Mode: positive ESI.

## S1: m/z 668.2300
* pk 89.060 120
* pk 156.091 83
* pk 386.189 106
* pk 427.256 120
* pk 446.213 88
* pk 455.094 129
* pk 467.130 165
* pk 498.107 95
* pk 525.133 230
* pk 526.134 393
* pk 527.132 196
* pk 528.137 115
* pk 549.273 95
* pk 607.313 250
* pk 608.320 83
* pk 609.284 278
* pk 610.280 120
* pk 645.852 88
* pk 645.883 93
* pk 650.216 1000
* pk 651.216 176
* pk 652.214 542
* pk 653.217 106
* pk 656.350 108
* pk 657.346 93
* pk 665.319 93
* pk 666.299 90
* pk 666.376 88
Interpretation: Mass differences fit H2O to 650.216. Small ions: 89.060 C4H9O2+. Formula: undetermined. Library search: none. Eluted at 5.7 min.

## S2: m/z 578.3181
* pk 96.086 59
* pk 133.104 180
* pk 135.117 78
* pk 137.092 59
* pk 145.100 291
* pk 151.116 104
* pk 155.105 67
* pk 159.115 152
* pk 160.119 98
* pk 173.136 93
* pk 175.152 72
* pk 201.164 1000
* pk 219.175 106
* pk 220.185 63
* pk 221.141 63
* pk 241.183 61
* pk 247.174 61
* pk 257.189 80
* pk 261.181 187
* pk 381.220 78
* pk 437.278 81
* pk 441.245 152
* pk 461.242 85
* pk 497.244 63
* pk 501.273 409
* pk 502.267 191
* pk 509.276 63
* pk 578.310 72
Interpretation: Ion formula probably C27H48NO12+. A better scan would help confirm this. Eluted at 5.6 min.
Candidates for C27H44O12 [M+NH4]+, with the chance of each: CC(C)C1CCC(COC2OC(CO)C(O)C(O)C2O)=C2CCC(COC3OC(CO)C(O)C(O)C3O)=CC21: 0.08; CC1=CC2C(=C(COC3OC(CO)C(O)C(O)C3O)CCC2C(C)COC2OC(CO)C(O)C(O)C2O)CC1: 0.04; other: 0.88
Peaks: 135.117: C10H15+; 145.100: C11H13+; 201.164: C15H21+; 257.189: C18H25O+; 441.245: C23H37O8+ loss of C4H11NO4; 578.310: C27H48NO12+ (precursor)

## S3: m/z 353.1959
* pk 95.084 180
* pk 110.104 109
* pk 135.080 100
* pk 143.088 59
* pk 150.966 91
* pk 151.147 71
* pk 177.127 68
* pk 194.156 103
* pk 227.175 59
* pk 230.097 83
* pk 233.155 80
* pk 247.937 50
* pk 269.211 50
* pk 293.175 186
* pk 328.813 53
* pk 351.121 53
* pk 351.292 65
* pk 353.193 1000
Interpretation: Ion formula probably C17H30NaO6+. A better scan would help confirm this. Eluted at 5.8 min.

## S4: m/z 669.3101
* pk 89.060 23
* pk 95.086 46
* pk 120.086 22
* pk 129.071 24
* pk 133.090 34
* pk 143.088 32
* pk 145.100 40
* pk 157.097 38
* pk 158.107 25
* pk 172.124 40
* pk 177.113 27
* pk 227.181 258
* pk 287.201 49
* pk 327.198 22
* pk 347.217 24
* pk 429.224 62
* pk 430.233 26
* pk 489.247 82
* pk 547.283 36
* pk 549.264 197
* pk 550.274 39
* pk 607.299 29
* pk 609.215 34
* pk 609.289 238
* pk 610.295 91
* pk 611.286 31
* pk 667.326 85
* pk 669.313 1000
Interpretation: Mass differences fit C2H4O2 to 609.289, C6H12O6 to 489.247. Small ions: 145.100 C11H13+, 95.086 C7H11+, 89.060 C4H9O2+. Formula: undetermined. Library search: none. Eluted at 5.7 min.

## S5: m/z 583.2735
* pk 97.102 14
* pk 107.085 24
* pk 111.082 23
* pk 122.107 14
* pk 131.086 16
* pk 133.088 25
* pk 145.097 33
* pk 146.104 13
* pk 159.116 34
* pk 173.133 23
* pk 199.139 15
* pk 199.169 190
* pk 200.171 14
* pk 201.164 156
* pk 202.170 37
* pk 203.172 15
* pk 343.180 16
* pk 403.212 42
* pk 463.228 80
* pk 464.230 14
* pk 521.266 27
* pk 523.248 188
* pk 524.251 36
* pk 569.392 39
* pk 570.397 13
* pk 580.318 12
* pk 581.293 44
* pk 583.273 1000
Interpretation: Ion formula probably C27H44NaO12+. Eluted at 5.6 min.
Peaks: 97.102: C7H13+; 107.085: C8H11+; 131.086: C10H11+; 159.116: C12H15+; 173.133: C13H17+; 199.169: C12H23O2+; 201.164: C15H21+; 463.228: C23H36NaO8+ loss of C4H8O4; 523.248: C25H40NaO10+ loss of C2H4O2; 583.273: C27H44NaO12+ (precursor)

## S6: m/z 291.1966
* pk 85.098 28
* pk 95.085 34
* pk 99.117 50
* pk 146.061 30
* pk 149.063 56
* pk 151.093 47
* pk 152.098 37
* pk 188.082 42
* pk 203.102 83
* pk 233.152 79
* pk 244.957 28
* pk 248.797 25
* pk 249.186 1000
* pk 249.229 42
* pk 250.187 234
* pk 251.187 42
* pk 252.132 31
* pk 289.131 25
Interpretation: The ion is C18H27O3+. A better scan would help confirm this. Eluted at 5.6 min.
Candidates for C18H26O3 [M+H]+, with the chance of each: Octinoxate, CCCCC(CC)COC(=O)C=Cc1ccc(OC)cc1: 0.23; COc1cc(C)c(OC(C)=O)c2c1C(C)CCC2C(C)C: 0.03; other: 0.74
Peaks: 99.117: C7H15+ loss of C11H12O3; 249.186: C16H25O2+ loss of C2H2O

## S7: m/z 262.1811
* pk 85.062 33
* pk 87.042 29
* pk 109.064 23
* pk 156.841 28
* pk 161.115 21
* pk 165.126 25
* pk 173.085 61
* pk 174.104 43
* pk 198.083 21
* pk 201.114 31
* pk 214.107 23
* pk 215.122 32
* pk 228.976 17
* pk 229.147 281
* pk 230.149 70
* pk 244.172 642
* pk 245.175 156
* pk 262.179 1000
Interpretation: Ion formula probably C16H24NO2+. A better scan would help confirm this. Eluted at 5.6 min.

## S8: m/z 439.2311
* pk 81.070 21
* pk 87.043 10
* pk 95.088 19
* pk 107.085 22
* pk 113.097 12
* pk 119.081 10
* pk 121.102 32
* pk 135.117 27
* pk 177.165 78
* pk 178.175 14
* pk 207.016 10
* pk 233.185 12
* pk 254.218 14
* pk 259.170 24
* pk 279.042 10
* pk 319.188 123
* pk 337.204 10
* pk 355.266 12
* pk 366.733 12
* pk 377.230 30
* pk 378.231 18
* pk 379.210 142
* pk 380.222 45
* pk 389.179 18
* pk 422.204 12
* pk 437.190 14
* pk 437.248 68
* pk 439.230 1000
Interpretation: The ion is C21H36NaO8+. A better scan would help confirm this. Eluted at 5.7 min.
Peaks: 81.070: C6H9+; 87.043: C4H7O2+; 107.085: C8H11+; 121.102: C9H13+; 135.117: C10H15+; 377.230: C20H34NaO5+ loss of CH2O3; 439.230: C21H36NaO8+ (precursor)

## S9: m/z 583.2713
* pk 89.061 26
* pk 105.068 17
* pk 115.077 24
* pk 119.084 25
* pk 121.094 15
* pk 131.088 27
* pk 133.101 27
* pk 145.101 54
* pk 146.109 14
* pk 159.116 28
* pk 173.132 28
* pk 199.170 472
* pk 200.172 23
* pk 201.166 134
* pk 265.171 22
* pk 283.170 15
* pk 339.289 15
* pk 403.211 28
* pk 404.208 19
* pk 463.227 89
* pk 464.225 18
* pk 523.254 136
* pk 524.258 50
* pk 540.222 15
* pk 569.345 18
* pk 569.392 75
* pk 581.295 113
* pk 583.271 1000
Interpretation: Ion formula probably C27H44NaO12+. Eluted at 5.6 min.
Peaks: 145.101: C11H13+; 159.116: C12H15+; 173.132: C13H17+; 199.170: C12H23O2+; 463.227: C23H36NaO8+ loss of C4H8O4; 523.254: C27H39O10+ loss of H5NaO2; 583.271: C27H44NaO12+ (precursor)

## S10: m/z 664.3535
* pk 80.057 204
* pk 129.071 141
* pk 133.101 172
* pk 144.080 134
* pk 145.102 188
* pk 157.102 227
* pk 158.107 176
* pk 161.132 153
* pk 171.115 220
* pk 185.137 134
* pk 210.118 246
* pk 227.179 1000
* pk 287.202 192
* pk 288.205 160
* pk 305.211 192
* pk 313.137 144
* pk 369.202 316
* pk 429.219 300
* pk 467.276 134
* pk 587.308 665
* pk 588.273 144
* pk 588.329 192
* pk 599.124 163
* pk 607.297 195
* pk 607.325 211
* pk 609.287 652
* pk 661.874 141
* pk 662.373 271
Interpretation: Ion formula probably C31H54NO14+. This ion alone may not settle the call. Eluted at 5.7 min.

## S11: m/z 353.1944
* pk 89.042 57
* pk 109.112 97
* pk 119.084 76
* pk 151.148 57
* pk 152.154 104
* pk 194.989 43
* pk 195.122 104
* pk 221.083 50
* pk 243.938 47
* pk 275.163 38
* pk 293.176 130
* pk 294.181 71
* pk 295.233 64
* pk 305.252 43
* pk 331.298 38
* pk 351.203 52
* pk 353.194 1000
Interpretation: The ion is C17H30NaO6+. A better scan would help confirm this. Eluted at 5.7 min.

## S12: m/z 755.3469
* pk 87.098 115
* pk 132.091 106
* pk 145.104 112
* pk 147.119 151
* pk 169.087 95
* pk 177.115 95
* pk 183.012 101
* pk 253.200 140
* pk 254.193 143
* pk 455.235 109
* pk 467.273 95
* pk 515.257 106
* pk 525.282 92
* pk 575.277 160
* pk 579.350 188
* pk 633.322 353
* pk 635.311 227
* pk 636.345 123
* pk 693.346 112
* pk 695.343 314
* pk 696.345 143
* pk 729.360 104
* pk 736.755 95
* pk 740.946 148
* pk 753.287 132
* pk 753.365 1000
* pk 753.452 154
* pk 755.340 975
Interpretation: Ion formula probably C35H56NaO16+. This ion alone may not settle the call. Eluted at 5.8 min.

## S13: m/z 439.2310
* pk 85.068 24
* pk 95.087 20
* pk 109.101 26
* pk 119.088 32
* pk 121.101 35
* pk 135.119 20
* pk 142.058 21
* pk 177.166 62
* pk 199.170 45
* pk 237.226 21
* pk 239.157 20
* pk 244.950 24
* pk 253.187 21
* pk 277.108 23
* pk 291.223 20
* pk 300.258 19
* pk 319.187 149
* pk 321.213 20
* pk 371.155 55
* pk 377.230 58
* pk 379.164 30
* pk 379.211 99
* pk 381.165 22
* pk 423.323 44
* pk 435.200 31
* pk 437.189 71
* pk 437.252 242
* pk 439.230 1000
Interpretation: Ion formula probably C21H36NaO8+. A better scan would help confirm this. Eluted at 5.7 min.

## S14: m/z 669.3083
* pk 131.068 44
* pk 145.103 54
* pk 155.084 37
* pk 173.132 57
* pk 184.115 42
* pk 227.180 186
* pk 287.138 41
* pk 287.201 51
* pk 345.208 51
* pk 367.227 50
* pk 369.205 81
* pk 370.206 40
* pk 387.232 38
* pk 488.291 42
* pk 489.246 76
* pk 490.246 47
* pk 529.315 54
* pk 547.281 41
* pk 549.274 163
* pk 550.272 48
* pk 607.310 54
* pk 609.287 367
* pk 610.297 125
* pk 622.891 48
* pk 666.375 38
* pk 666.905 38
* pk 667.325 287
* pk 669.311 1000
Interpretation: Ion formula probably C31H50NaO14+. Eluted at 5.7 min.
Peaks: 173.132: C13H17+; 227.180: C17H23+; 287.201: C19H27O2+; 345.208: C21H29O4+; 367.227: C24H31O3+; 369.205: C21H30NaO4+; 387.232: C18H36NaO7+; 489.246: C25H38NaO8+ loss of C6H12O6; 529.315: C29H46NaO7+ loss of C2H4O7; 550.272: C27H43NaO10+•; 607.310: C30H48NaO11+ loss of CH2O3; 609.287: C29H46NaO12+ loss of C2H4O2; 669.311: C31H50NaO14+ (precursor)

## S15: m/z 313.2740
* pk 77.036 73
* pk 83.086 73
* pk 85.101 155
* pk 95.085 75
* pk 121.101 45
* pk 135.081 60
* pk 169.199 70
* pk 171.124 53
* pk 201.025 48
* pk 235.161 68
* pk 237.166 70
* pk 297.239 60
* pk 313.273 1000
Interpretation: Ion formula probably C19H37O3+. Eluted at 5.7 min.

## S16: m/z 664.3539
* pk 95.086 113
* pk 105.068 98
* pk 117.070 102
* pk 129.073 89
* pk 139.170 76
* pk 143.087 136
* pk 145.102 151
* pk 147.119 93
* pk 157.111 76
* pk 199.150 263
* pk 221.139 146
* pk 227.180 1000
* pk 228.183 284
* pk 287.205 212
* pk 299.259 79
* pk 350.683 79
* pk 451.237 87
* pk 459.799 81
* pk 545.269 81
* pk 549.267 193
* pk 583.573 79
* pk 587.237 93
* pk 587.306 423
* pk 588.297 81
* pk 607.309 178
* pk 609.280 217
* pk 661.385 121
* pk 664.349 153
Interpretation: Ion formula probably C31H54NO14+. This ion alone may not settle the call. Eluted at 5.8 min.

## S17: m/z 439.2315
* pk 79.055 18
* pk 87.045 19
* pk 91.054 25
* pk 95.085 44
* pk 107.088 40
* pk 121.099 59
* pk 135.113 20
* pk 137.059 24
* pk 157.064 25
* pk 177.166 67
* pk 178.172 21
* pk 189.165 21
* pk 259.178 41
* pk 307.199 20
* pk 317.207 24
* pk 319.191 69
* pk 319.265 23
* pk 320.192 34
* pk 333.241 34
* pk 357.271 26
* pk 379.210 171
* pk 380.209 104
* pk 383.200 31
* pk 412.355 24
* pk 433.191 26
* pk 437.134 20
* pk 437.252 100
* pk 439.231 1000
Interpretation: The ion is C21H36NaO8+. A better scan would help confirm this. Eluted at 5.7 min.

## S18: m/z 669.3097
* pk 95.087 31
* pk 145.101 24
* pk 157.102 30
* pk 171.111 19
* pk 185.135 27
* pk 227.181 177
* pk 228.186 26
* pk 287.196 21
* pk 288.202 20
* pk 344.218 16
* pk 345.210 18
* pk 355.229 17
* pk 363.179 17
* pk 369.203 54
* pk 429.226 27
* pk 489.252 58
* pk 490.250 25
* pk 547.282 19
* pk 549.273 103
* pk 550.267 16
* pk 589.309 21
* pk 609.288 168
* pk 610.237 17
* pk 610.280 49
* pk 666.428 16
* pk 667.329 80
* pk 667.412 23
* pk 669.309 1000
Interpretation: Ion formula probably C31H50NaO14+. A better scan would help confirm this. Eluted at 5.7 min.

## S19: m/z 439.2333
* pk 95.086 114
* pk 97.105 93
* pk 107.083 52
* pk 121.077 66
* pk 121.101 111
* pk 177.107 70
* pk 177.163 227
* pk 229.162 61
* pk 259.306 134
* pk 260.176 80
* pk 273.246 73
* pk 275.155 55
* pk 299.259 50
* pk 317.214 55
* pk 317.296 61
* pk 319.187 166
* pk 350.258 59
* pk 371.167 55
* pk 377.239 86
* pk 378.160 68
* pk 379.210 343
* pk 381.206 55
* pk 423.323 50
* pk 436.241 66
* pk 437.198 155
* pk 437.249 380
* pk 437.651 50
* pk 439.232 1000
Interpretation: Ion formula probably C21H36NaO8+. A better scan would help confirm this. Eluted at 5.7 min.

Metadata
Species: Homo sapiens
Mass spectrometer: maXis
Study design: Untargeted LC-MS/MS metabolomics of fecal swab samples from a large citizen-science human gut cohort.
Clinical group: unhealthy (not otherwise specified)
Material: feces
Extract: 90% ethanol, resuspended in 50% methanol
Study: AmericanGut3K dataset
